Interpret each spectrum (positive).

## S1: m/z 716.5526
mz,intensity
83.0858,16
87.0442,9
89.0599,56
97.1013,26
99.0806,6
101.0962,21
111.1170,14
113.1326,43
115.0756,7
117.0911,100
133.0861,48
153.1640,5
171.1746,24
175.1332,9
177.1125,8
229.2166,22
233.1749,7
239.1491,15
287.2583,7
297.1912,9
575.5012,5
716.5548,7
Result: C36H78NO12+; most likely C36H74O12 as [M+NH4]+. No structure assigned. Class: Organooxygen compounds. RT 664 s.
Annotated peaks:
  716.5548: precursor
  297.1912: C13H29O7+
  287.2583: C17H35O3+
  239.1491: C10H23O6+
  233.1749: C12H25O4+
  229.2166: C14H29O2+
  177.1125: C8H17O4+
  175.1332: C9H19O3+
  171.1746: C11H23O+
  153.1640: C11H21+
  117.0911: C6H13O2+
  115.0756: C6H11O2+
  113.1326: C8H17+
  111.1170: C8H15+
  101.0962: C6H13O+
  99.0806: C6H11O+
  97.1013: C7H13+
  89.0599: C4H9O2+
  87.0442: C4H7O2+
  83.0858: C6H11+
Structure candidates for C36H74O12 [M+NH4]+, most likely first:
  CCCCCCCCOCC(C)OCC(C)OCC(C)OCC(C)OCC(C)OCC(C)OCCOCCOCCOCCOCCO (in silico) 0.19
  something else 0.81

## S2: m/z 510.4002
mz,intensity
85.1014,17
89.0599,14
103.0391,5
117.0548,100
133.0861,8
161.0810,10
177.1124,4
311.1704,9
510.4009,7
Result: [M+NH4]+ of C26H52O8; a weak lead is CCCCCCCCCCCCCOCCOCCOCCOCCOCCOCC(=O)OC or something close to it. Class: Carboxylic acids and derivatives. RT 666 s.
Annotated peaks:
  510.4009: precursor
  311.1704: C13H27O8+
  177.1124: C8H17O4+
  161.0810: C7H13O4+
  117.0548: C5H9O3+
  103.0391: C4H7O3+
  89.0599: C4H9O2+
  85.1014: C6H13+
Structure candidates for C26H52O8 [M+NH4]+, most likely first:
  CCCCCCCCCCCCCOCCOCCOCCOCCOCCOCC(=O)OC 0.52
  something else 0.48

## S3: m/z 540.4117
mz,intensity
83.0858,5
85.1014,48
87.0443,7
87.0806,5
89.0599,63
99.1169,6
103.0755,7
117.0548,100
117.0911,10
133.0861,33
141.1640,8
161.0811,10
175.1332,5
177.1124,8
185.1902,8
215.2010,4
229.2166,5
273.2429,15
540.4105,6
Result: [M+NH4]+ of C27H54O9; a weak lead is CCCCCCCCCCCCOCCOCCOCCOCCOCCOCCOCC(=O)OC or something close to it. RT 667 s.
Annotated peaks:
  540.4105: precursor
  273.2429: C16H33O3+
  229.2166: C14H29O2+
  215.2010: C13H27O2+
  185.1902: C12H25O+
  177.1124: C8H17O4+
  175.1332: C9H19O3+
  161.0811: C7H13O4+
  141.1640: C10H21+
  117.0911: C6H13O2+
  117.0548: C5H9O3+
  103.0755: C5H11O2+
  99.1169: C7H15+
  89.0599: C4H9O2+
  87.0806: C5H11O+
  87.0443: C4H7O2+
  85.1014: C6H13+
  83.0858: C6H11+
Structure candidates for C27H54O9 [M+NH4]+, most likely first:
  CCCCCCCCCCCCOCCOCCOCCOCCOCCOCCOCC(=O)OC 0.41
  CCCCCCCCCCOCCOCCOCCOCCOCCOCCOCCC(=O)OCC 0.04
  something else 0.55

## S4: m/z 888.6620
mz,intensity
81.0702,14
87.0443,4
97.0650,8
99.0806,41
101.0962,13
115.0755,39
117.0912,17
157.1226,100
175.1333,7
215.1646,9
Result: Fragments with one fitting formula: 157.1226 C9H17O2+, 117.0912 C6H13O2+, 115.0755 C6H11O2+, 101.0962 C6H13O+, 99.0806 C6H11O+, 97.0650 C6H9O+, 81.0702 C6H9+. RT 668 s.

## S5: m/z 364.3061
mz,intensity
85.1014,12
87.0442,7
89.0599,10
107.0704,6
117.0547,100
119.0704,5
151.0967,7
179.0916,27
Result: [M+NH4]+ of C19H38O5; a weak lead is methyl 2-[2-(2-dodecoxyethoxy)ethoxy]acetate, CCCCCCCCCCCCOCCOCCOCC(=O)OC or something close to it. RT 669 s.
Annotated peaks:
  179.0916: C7H15O5+
  151.0967: C6H15O4+
  119.0704: C5H11O3+
  117.0547: C5H9O3+
  107.0704: C4H11O3+
  87.0442: C4H7O2+
  85.1014: C6H13+
Structure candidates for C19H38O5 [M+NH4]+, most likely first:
  methyl 2-[2-(2-dodecoxyethoxy)ethoxy]acetate, CCCCCCCCCCCCOCCOCCOCC(=O)OC 0.55
  something else 0.45

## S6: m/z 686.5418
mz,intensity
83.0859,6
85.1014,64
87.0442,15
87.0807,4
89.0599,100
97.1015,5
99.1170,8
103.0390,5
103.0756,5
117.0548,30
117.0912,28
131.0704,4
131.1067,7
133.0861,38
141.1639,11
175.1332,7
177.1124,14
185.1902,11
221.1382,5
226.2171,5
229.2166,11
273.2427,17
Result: [M+NH4]+ of C35H72O11; a weak lead is CCCCCCCCCCCCCCCOCCOCCOCCOCCOCCOCCOCCOCCOCCOCCO or something close to it. Class: Organooxygen compounds. RT 670 s.
Annotated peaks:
  273.2427: C16H33O3+
  229.2166: C14H29O2+
  226.2171: C14H28NO+
  221.1382: C10H21O5+
  185.1902: C12H25O+
  177.1124: C8H17O4+
  175.1332: C9H19O3+
  141.1639: C10H21+
  131.1067: C7H15O2+
  131.0704: C6H11O3+
  117.0912: C6H13O2+
  117.0548: C5H9O3+
  103.0756: C5H11O2+
  103.0390: C4H7O3+
  99.1170: C7H15+
  97.1015: C7H13+
  89.0599: C4H9O2+
  87.0807: C5H11O+
  87.0442: C4H7O2+
  85.1014: C6H13+
  83.0859: C6H11+

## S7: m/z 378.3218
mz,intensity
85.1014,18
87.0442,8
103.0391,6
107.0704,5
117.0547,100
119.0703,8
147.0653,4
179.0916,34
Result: [M+NH4]+ of C20H40O5; a weak lead is methyl 2-[2-(2-tridecoxyethoxy)ethoxy]acetate, CCCCCCCCCCCCCOCCOCCOCC(=O)OC or something close to it. RT 670 s.
Annotated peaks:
  179.0916: C7H15O5+
  147.0653: C6H11O4+
  119.0703: C5H11O3+
  117.0547: C5H9O3+
  107.0704: C4H11O3+
  103.0391: C4H7O3+
  87.0442: C4H7O2+
  85.1014: C6H13+
Structure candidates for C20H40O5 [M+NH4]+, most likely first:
  methyl 2-[2-(2-tridecoxyethoxy)ethoxy]acetate, CCCCCCCCCCCCCOCCOCCOCC(=O)OC 0.54
  something else 0.46

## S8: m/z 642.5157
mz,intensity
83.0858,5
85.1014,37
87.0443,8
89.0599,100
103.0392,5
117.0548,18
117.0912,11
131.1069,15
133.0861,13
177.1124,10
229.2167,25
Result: C33H72NO10+; most likely C33H68O10 as [M+NH4]+. No structure assigned. RT 671 s.
Annotated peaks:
  229.2167: C14H29O2+
  177.1124: C8H17O4+
  131.1069: C7H15O2+
  117.0912: C6H13O2+
  117.0548: C5H9O3+
  103.0392: C4H7O3+
  89.0599: C4H9O2+
  87.0443: C4H7O2+
  85.1014: C6H13+
  83.0858: C6H11+
Structure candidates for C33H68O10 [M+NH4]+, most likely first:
  CCCCCCCCCCOCCOCCOCCOCCOCCOCCOCCOCCOCCOCCCCC 0.10
  CCCCCCCCCCOCCOCCOCCOCCOCCOCCOCCOCCOCCOCC(C)CC 0.06
  something else 0.84

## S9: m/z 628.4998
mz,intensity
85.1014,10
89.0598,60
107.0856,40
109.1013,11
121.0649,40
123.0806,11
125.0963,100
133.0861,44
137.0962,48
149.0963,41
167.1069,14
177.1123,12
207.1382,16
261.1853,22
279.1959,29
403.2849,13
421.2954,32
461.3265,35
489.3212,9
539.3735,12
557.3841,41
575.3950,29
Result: C32H70NO10+; most likely C32H66O10 as [M+NH4]+. No structure assigned. This scan alone may not settle the call. RT 672 s.
Annotated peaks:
  279.1959: C17H27O3+
  261.1853: C17H25O2+
  207.1382: C13H19O2+
  177.1123: C8H17O4+
  167.1069: C10H15O2+
  149.0963: C10H13O+
  137.0962: C9H13O+
  125.0963: C8H13O+
  123.0806: C8H11O+
  121.0649: C8H9O+
  109.1013: C8H13+
  107.0856: C8H11+
  89.0598: C4H9O2+
  85.1014: C6H13+
Structure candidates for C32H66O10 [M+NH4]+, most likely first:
  CCCCCCCCOCC(C)OCC(C)OCC(C)OCC(C)OCC(C)OCC(C)OCCOCCOCCO (in silico) 0.19
  something else 0.81

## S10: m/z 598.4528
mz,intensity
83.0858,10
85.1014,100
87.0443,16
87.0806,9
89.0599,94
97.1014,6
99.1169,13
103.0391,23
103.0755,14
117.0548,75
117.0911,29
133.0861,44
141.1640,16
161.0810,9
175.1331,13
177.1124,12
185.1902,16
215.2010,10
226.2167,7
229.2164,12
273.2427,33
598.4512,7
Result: [M+NH4]+ of C30H60O10; a weak lead is CCCCCCCCCCCCCOCCOCCOCCOCCOCCOCCOCCOCC(=O)OC or something close to it. Class: Carboxylic acids and derivatives. RT 673 s.
Annotated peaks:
  598.4512: precursor
  273.2427: C16H33O3+
  229.2164: C14H29O2+
  226.2167: C14H28NO+
  215.2010: C13H27O2+
  185.1902: C12H25O+
  177.1124: C8H17O4+
  175.1331: C9H19O3+
  161.0810: C7H13O4+
  141.1640: C10H21+
  117.0911: C6H13O2+
  117.0548: C5H9O3+
  103.0755: C5H11O2+
  103.0391: C4H7O3+
  99.1169: C7H15+
  97.1014: C7H13+
  89.0599: C4H9O2+
  87.0806: C5H11O+
  87.0443: C4H7O2+
  85.1014: C6H13+
  83.0858: C6H11+
Structure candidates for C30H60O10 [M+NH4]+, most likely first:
  CCCCCCCCCCCCCOCCOCCOCCOCCOCCOCCOCCOCC(=O)OC 0.56
  something else 0.44

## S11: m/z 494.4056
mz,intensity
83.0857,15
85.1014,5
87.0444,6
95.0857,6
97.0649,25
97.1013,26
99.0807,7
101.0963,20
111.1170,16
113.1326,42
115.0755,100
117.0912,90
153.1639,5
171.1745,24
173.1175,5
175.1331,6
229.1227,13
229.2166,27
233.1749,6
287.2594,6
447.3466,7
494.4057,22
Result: C26H56NO7+; most likely C26H52O7 as [M+NH4]+. No structure assigned. RT 673 s.
Annotated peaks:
  494.4057: precursor
  287.2594: C17H35O3+
  233.1749: C12H25O4+
  229.2166: C14H29O2+
  175.1331: C9H19O3+
  173.1175: C9H17O3+
  171.1745: C11H23O+
  153.1639: C11H21+
  117.0912: C6H13O2+
  115.0755: C6H11O2+
  113.1326: C8H17+
  111.1170: C8H15+
  101.0963: C6H13O+
  99.0807: C6H11O+
  97.1013: C7H13+
  97.0649: C6H9O+
  95.0857: C7H11+
  87.0444: C4H7O2+
  85.1014: C6H13+
  83.0857: C6H11+

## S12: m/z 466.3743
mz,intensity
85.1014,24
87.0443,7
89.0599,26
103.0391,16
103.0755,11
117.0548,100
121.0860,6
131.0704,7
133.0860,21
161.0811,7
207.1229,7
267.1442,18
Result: [M+NH4]+ of C24H48O7; a weak lead is CCCCCCCCCCCCCOCCOCCOCCOCCOCC(=O)OC or something close to it. Class: Carboxylic acids and derivatives. RT 674 s.
Annotated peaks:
  267.1442: C11H23O7+
  207.1229: C9H19O5+
  161.0811: C7H13O4+
  131.0704: C6H11O3+
  121.0860: C5H13O3+
  117.0548: C5H9O3+
  103.0755: C5H11O2+
  103.0391: C4H7O3+
  87.0443: C4H7O2+
  85.1014: C6H13+
Structure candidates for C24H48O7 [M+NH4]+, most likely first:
  CCCCCCCCCCCCCOCCOCCOCCOCCOCC(=O)OC 0.61
  something else 0.39

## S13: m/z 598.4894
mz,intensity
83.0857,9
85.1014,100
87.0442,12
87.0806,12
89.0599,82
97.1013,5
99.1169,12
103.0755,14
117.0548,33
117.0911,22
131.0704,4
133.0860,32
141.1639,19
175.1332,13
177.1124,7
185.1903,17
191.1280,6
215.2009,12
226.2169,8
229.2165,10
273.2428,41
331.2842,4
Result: [M+NH4]+ of C31H64O9; a weak lead is CCCCCCCCCCCCCCCOCCOCCOCCOCCOCCOCCOCCOCCO or something close to it. RT 674 s.
Annotated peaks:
  273.2428: C16H33O3+
  229.2165: C14H29O2+
  226.2169: C14H28NO+
  215.2009: C13H27O2+
  191.1280: C9H19O4+
  185.1903: C12H25O+
  175.1332: C9H19O3+
  141.1639: C10H21+
  131.0704: C6H11O3+
  117.0911: C6H13O2+
  117.0548: C5H9O3+
  103.0755: C5H11O2+
  99.1169: C7H15+
  97.1013: C7H13+
  87.0806: C5H11O+
  87.0442: C4H7O2+
  85.1014: C6H13+
  83.0857: C6H11+

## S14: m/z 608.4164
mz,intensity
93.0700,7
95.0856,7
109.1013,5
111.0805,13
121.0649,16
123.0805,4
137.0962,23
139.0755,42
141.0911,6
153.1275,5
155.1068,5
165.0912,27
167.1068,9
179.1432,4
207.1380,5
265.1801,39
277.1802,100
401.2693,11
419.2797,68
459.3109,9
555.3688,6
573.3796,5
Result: C34H58NO8+; most likely C34H54O8 as [M+NH4]+. No structure assigned. RT 674 s.
Annotated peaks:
  573.3796: C34H53O7+ (loss of H2O + NH3)
  555.3688: C34H51O6+ (loss of 2 H2O + NH3)
  459.3109: C28H43O5+
  419.2797: C25H39O5+
  401.2693: C25H37O4+
  277.1802: C17H25O3+
  265.1801: C16H25O3+
  207.1380: C13H19O2+
  179.1432: C12H19O+
  167.1068: C10H15O2+
  165.0912: C10H13O2+
  155.1068: C9H15O2+
  153.1275: C10H17O+
  141.0911: C8H13O2+
  139.0755: C8H11O2+
  137.0962: C9H13O+
  123.0805: C8H11O+
  121.0649: C8H9O+
  111.0805: C7H11O+
  109.1013: C8H13+
  95.0856: C7H11+
  93.0700: C7H9+

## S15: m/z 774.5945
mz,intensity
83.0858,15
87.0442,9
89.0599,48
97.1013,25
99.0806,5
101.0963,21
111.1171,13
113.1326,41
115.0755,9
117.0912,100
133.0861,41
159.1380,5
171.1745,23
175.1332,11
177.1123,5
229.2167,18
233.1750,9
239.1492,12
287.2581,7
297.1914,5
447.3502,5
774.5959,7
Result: [M+NH4]+ of C39H80O13; a weak lead is CCCCCCCCCCCCCCCOCCOCCOCCOCCOCCOCCOCCOCCOCCOCCOCCOCCO or something close to it. RT 674 s.
Annotated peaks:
  774.5959: precursor
  297.1914: C13H29O7+
  287.2581: C17H35O3+
  239.1492: C10H23O6+
  233.1750: C12H25O4+
  229.2167: C14H29O2+
  177.1123: C8H17O4+
  175.1332: C9H19O3+
  171.1745: C11H23O+
  159.1380: C9H19O2+
  117.0912: C6H13O2+
  115.0755: C6H11O2+
  113.1326: C8H17+
  111.1171: C8H15+
  101.0963: C6H13O+
  99.0806: C6H11O+
  97.1013: C7H13+
  89.0599: C4H9O2+
  87.0442: C4H7O2+
  83.0858: C6H11+

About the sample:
Source given for the study: environmental samples
Acquired on: Q Exactive
Material: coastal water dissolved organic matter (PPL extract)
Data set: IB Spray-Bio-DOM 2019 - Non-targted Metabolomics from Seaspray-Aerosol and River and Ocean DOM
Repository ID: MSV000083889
